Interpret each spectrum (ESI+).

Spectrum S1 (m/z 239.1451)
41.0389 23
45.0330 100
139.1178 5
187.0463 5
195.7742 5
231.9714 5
Ion C10H23O6+, likely [M+H]+ of C10H22O6; structure open. This scan alone may not settle the call. Estimated probability 0.90. RT 22.7 min. Energy setting: 20.
Fragment ions: 41.0389 C3H5+; 45.0330 C2H5O+
Chance of each structure for C10H22O6 [M+H]+: pentaethylene glycol, OCCOCCOCCOCCOCCO (11%); none of these (89%)

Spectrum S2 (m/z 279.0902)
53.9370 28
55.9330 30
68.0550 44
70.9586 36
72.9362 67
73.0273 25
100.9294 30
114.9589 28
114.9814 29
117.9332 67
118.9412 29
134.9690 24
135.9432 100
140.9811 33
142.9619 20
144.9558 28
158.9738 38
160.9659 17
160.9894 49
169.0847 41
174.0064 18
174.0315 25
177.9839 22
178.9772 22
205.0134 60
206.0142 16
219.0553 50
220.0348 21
Fragments with one fitting formula: 73.0273 C3H5O2+. RT 22.7 min. Energy setting: 20.

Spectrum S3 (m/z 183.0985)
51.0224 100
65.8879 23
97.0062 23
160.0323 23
Best ion formula, uncertain: C10H15O3+. This scan alone may not settle the call. Estimated probability 0.81. RT 22.7 min. Energy setting: 20.
Fragment ions: 51.0224 C4H3+
Chance of each structure for C10H14O3 [M+H]+: Mephenesin, Cc1ccccc1OCC(O)CO (25%); none of these (75%)

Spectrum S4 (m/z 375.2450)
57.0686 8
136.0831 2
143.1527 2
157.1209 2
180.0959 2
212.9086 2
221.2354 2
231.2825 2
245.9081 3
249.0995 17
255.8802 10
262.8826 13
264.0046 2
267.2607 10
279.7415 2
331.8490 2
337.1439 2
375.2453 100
Best ion formula, uncertain: C21H36NaO4+. This ion alone may not settle the call. RT 22.7 min. Energy setting: 20.

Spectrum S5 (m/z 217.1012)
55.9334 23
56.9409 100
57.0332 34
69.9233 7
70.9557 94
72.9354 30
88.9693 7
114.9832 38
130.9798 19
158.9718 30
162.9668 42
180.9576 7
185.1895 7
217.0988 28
Reads as inorganic or metal-containing ion. This scan alone may not settle the call. Estimated probability 0.76. RT 22.7 min. Energy setting: 20.

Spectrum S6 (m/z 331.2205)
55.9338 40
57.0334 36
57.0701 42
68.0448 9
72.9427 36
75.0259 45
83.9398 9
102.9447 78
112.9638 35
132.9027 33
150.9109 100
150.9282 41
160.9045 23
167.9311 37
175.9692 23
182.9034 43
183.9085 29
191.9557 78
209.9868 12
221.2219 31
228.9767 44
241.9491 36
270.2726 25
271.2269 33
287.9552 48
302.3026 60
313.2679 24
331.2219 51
Fragments with one fitting formula: 57.0701 C4H9+, 57.0334 C3H5O+. RT 22.7 min. Energy setting: 20.

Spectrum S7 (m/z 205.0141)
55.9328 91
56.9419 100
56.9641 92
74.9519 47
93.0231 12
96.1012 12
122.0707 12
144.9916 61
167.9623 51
Reads as inorganic or metal-containing ion. Estimated probability 0.65. RT 22.7 min. Energy setting: 20.

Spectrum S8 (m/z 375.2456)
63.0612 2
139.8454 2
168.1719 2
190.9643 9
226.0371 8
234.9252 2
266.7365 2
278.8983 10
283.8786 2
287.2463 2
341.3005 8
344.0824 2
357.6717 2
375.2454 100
Best ion formula, uncertain: C21H36NaO4+. This ion alone may not settle the call. RT 22.7 min. Energy setting: 20.

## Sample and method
Source: Homo sapiens
Acquired on: Bruker TIMS tof MS
Run details: material: urine; extract: untreated raw urine; chromatography: Reversed phase; Bruker Intensity Solo 1.8 C18-2 (2.1 × 100 mm 1.8 μm 90 Å); sample source: Urine; factor: Metabolite peak Area
Project: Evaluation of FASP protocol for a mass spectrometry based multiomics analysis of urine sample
